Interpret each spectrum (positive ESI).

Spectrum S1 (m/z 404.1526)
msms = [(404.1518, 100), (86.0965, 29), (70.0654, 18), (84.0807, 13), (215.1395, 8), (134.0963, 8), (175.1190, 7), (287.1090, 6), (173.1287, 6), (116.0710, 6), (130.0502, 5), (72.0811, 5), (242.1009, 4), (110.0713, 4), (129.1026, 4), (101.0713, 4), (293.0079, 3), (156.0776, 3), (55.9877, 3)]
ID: Tentative composition C15H27NNaO10+. This ion alone may not settle the call. Estimated probability 0.59. Retention time: 37 s.
Peak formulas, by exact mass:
  70.0654 C4H8N+
  72.0811 C4H10N+
  84.0807 C5H10N+
  86.0965 C5H12N+
  116.0710 C5H10NO2+
  130.0502 C5H8NO3+
  134.0963 C9H12N+
  287.1090 C11H20NaO7+
  404.1518 C15H27NNaO10+ (precursor)

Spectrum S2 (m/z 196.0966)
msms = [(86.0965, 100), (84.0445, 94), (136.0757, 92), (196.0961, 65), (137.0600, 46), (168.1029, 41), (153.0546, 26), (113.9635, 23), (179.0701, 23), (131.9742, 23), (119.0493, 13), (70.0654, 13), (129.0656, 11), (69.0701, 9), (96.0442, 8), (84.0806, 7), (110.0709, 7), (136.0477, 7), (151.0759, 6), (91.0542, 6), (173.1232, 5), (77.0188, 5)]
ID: [M+H]+ of C10H13NO3: Tyrosine methyl ester, COC(=O)C(N)Cc1ccc(O)cc1. Estimated probability 0.90. Retention time: 38 s.
Peak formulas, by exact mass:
  69.0701 C5H9+
  70.0654 C4H8N+
  84.0445 C4H6NO+
  84.0806 C5H10N+
  91.0542 C7H7+ benzyl/tropylium
  96.0442 C5H6NO+
  119.0493 C8H7O+ loss of C2H7NO2
  136.0757 C8H10NO+ tyrosine immonium
  137.0600 C8H9O2+ loss of C2H5NO
  151.0759 C9H11O2+ loss of CH3NO
  153.0546 C8H9O3+ loss of C2H5N
  168.1029 C9H14NO2+ loss of CO
  179.0701 C10H11O3+ loss of NH3
  196.0961 C10H14NO3+ (precursor)
Chance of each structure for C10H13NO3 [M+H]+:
  Tyrosine methyl ester, COC(=O)C(N)Cc1ccc(O)cc1, p=0.90
  other, p=0.10

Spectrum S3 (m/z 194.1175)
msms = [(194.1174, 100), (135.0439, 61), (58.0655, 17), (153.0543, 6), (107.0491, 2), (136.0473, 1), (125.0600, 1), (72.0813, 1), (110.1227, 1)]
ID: [M]+ of C11H16NO2; a weak lead is (4-carboxyphenyl)methyl-trimethylazanium, C[N+](C)(C)Cc1ccc(C(=O)O)cc1 or something close to it. Estimated probability 0.52. Retention time: 39 s.
Peak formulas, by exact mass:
  58.0655 C3H8N+
  135.0439 C8H7O2+ loss of C3H9N
  194.1174 C11H16NO2+ (precursor)
Chance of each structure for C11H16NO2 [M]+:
  (4-carboxyphenyl)methyl-trimethylazanium, C[N+](C)(C)Cc1ccc(C(=O)O)cc1, p=0.50
  (3-carboxyphenyl)methyl-trimethylazanium, C[N+](C)(C)Cc1cccc(C(=O)O)c1, p=0.06
  other, p=0.44

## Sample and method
Sample origin: Mus musculus
Acquired on: Q Exactive
Run details: treatment: MV; sleep: ad libitum; latitude and longitude as deposited: 42.06 N, 87.67 W; time: necropsy; extract: methanol-water (1:1); material: stool; method: C18 reverse phase, positive mode, Q Exactive; strain: C57BL/6N
Study: ONR Primary - Stool
